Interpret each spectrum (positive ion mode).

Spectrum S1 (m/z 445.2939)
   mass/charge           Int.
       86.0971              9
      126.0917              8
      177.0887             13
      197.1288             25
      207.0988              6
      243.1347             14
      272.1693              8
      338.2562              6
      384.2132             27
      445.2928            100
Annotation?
Fragments with one fitting formula: 126.0917 C7H12NO+, 86.0971 C5H12N+. Commonly read as 86.0971 (leucine or isoleucine immonium), though other structures fit. No formula scored well. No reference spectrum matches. Eluted at 353 s.

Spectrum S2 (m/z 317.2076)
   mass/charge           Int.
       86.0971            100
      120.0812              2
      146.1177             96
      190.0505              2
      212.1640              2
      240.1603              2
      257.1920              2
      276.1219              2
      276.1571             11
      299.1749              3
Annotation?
Likely formula C15H28N2O5 ([M+H]+, ion C15H29N2O5+). Eluted at 354 s.

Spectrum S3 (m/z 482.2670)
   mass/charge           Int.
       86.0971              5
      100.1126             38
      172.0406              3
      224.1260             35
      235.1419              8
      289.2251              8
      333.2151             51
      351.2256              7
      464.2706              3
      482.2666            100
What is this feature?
Best ion formula, uncertain: C22H41N3NaO5S+. Another ion of the same compound would help confirm this. Eluted at 354 s.

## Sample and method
Source: Alteromonas
MS platform: Q Exactive
Medium: iron-supplemented medium
Genotype: wild type
Extract: PPL SPE, acidified to pH 2
Project: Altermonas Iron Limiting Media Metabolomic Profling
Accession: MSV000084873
